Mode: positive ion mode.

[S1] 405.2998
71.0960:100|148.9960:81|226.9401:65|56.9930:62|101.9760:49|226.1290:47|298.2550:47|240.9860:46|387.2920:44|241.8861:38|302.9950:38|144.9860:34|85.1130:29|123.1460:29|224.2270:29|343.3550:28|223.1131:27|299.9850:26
Ion formula probably C25H41O4+. Much of the strong signal is not assigned to this ion. It comes off at 2891 s.

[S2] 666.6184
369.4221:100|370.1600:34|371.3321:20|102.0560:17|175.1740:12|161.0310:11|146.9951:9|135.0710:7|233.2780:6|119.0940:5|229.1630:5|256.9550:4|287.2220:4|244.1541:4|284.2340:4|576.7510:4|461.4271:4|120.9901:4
The ion is C45H80NO2+. This scan alone may not settle the call. Much of the strong signal is not assigned to this ion. It comes off at 2891 s.

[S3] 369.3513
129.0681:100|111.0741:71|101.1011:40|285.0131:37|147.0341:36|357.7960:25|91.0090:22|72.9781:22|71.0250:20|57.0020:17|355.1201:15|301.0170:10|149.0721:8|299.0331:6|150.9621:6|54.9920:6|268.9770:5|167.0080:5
Ion formula probably C27H45+. Possibly formed in the source. Much of the strong signal is not assigned to this ion. It comes off at 2891 s.

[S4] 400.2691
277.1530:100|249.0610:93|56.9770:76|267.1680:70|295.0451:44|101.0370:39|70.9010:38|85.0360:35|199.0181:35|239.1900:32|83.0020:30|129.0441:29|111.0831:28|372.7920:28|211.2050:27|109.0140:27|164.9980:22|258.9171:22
Ion formula probably C21H38NO6+. Much of the strong signal is not assigned to this ion. It comes off at 2892 s.

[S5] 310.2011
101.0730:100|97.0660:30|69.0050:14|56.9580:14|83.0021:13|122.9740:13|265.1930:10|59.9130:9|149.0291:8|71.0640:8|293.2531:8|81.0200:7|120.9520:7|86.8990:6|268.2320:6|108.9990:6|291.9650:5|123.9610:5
Ion formula probably C17H28NO4+. Much of the strong signal is not assigned to this ion. It comes off at 2892 s.

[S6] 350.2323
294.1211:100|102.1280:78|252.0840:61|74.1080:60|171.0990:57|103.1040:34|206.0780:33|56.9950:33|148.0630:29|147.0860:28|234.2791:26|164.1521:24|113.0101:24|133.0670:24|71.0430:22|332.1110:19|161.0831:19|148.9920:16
Ion formula probably C20H32NO4+. Much of the strong signal is not assigned to this ion. It comes off at 2892 s.

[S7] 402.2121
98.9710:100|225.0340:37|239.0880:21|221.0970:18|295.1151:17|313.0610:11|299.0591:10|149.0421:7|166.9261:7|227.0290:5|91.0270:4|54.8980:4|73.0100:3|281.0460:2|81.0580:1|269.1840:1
Reads as siloxane background ion. This scan alone may not settle the call. It comes off at 2892 s.

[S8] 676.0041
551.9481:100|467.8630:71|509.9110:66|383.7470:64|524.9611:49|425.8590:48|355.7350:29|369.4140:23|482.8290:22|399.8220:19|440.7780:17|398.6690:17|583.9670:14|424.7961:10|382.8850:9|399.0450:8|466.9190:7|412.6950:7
Reads as inorganic or metal-containing ion. It comes off at 2892 s.

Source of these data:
Species: Homo sapiens
MS platform: Orbitrap Eclipse
This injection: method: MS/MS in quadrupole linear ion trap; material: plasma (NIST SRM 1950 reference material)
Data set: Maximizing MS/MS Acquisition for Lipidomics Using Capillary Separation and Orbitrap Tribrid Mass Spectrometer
Tags: lipidomics, nanoLC, tribrid instrument
